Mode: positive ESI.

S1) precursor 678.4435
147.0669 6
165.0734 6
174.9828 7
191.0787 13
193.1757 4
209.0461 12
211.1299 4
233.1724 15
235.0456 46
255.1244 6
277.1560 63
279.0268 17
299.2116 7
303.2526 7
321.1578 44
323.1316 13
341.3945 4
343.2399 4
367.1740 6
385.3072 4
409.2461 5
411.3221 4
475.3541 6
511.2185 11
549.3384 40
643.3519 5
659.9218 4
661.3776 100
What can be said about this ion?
The ion is C34H64NO12+. This scan alone may not settle the call. Elutes at 372 s.

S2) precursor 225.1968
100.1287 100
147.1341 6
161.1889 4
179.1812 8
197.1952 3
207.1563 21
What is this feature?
Ion formula probably C13H25N2O+. This scan alone may not settle the call. Much of the strong signal is not assigned to this ion. Elutes at 275 s.

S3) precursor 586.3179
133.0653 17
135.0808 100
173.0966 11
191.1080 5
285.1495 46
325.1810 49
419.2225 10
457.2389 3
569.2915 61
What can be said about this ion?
Precursor loses NH3 to 569.2915. Tentatively CC(C)(c1ccc(O)cc1)c1ccc(OCC(O)COc2ccc(C(C)(C)c3ccc(OCC4CO4)cc3)cc2)cc1 or a related isomer (C36H40O6, [M+NH4]+). Elutes at 323 s.
Possible structures for C36H40O6 [M+NH4]+ (probability): 0.39 CC(C)(c1ccc(O)cc1)c1ccc(OCC(O)COc2ccc(C(C)(C)c3ccc(OCC4CO4)cc3)cc2)cc1; 0.32 CC1(C)c2ccc(cc2)OCC(O)COc2ccc(cc2)C(C)(C)c2ccc(cc2)OCC(O)COc2ccc1cc2; 0.29 none of these

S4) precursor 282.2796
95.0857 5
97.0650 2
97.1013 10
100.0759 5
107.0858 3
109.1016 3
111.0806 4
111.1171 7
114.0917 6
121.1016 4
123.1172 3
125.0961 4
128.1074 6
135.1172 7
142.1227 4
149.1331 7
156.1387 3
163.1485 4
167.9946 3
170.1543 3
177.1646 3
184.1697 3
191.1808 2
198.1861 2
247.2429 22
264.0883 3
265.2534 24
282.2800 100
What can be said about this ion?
Precursor loses NH3 to 265.2534, H2O + NH3 to 247.2429. Tentatively the lipid FA 18:1 amide (C18H35NO, [M+H]+). Elutes at 383 s.

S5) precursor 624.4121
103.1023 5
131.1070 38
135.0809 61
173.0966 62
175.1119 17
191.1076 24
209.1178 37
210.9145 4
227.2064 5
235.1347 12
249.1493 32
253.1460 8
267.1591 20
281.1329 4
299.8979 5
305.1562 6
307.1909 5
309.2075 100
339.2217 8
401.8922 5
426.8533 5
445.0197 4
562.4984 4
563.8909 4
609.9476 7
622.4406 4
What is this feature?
Low-mass fragments fit 135.0809 C9H11O+, 131.1070 C7H15O2+. Formula candidates: C34H58NO9+ (score 0.71, explains 73%). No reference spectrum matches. Elutes at 322 s.

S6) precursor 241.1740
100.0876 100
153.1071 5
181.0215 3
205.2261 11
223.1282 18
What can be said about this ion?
The ion is C13H25N2S+. This scan alone may not settle the call. Much of the strong signal is not assigned to this ion. Elutes at 286 s.

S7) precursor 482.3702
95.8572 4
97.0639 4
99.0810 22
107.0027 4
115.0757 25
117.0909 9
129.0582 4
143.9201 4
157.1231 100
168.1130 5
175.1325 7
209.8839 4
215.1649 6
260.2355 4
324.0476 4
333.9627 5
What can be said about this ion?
Ion C24H52NO8+, likely [M+NH4]+ of C24H48O8; structure open. Class: Organooxygen compounds. Elutes at 273 s.
Possible structures for C24H48O8 [M+NH4]+ (probability): 0.18 C=CCOCC(C)OCC(C)OCC(C)OCC(C)OCC(C)OCC(C)OCC(C)O (in silico); 0.03 C=CCOC(C)COC(C)COC(C)COC(C)COC(C)COC(C)COC(C)CO (in silico); 0.79 none of these

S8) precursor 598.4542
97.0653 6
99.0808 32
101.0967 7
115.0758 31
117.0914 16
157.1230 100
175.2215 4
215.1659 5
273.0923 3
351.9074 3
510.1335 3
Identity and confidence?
Ion C30H64NO10+, likely [M+NH4]+ of C30H60O10; structure open. Elutes at 314 s.
Possible structures for C30H60O10 [M+NH4]+ (probability): 0.16 C=CCOCC(C)OCC(C)OCC(C)OCC(C)OCC(C)OCC(C)OCC(C)OCC(C)OCC(C)O (in silico); 0.04 C=CCOC(C)COC(C)COC(C)COC(C)COC(C)COC(C)COC(C)COC(C)COC(C)CO (in silico); 0.03 1,5,9,13,17,21,25,29,33,37-decaoxacyclotetracontane, C1COCCCOCCCOCCCOCCCOCCCOCCCOCCCOCCCOCCCOC1; 0.77 none of these

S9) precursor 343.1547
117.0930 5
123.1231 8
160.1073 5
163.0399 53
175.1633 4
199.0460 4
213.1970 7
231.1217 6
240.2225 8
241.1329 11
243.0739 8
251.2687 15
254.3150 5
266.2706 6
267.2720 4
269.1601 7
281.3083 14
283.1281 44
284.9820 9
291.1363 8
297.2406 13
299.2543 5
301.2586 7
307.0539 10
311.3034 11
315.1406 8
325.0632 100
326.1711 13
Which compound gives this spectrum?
Ion formula probably C20H23O5+. Much of the strong signal is not assigned to this ion. Elutes at 330 s.

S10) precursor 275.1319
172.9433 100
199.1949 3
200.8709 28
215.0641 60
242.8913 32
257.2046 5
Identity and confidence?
Ion formula probably C16H20ClN2+. Much of the strong signal is not assigned to this ion. Elutes at 311 s.

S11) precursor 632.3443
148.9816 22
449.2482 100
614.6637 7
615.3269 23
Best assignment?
The ion is C34H50NO10+. This scan alone may not settle the call. Much of the strong signal is not assigned to this ion. Elutes at 375 s.

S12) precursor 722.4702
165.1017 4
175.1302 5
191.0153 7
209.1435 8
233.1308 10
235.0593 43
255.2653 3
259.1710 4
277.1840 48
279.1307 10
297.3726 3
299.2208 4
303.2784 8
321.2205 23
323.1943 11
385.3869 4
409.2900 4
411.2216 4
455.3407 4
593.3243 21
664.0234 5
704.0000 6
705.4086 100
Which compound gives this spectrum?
The ion is C36H68NO13+. This scan alone may not settle the call. Elutes at 367 s.

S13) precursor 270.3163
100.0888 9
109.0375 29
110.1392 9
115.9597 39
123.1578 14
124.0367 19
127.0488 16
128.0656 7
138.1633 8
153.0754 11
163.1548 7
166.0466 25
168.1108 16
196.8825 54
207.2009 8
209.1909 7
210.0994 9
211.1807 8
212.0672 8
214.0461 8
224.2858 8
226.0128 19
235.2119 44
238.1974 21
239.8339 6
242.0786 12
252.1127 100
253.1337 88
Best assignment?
Ion formula probably C18H40N+. Much of the strong signal is not assigned to this ion. Elutes at 348 s.

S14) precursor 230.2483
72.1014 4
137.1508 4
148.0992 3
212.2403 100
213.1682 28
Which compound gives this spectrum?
Ion formula probably C14H32NO+. Elutes at 364 s.

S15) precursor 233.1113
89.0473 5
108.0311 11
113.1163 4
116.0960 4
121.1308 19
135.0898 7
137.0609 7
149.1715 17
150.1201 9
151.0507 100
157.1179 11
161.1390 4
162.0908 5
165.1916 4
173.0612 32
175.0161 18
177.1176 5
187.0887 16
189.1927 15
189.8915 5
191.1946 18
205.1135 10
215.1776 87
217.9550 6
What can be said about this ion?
The ion is C13H17N2S+. This scan alone may not settle the call. Much of the strong signal is not assigned to this ion. Elutes at 319 s.

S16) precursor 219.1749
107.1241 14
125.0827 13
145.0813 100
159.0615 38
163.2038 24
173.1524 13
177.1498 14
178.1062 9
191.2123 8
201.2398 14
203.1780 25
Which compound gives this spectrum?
Ion formula probably C15H23O+. May be an in-source fragment. Much of the strong signal is not assigned to this ion. Elutes at 320 s.

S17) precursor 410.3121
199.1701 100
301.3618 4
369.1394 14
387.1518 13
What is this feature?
Formula candidates: C20H44NO7+ (score 0.40, explains 37%). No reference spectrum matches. Elutes at 325 s.

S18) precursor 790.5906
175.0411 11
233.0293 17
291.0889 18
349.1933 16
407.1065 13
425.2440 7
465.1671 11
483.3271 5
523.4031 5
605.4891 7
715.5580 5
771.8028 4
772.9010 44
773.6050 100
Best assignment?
The ion is C39H84NO14+. This scan alone may not settle the call. Much of the strong signal is not assigned to this ion. Elutes at 286 s.

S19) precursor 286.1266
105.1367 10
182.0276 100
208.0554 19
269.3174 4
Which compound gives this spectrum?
The ion is C17H20NOS+. This scan alone may not settle the call. Much of the strong signal is not assigned to this ion. Elutes at 327 s.

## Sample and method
Species: Homo sapiens
MS platform: LTQ Orbitrap Velos
This injection: treatment: mock infection; material: cells; strain: HEK293T-ACE2
Study: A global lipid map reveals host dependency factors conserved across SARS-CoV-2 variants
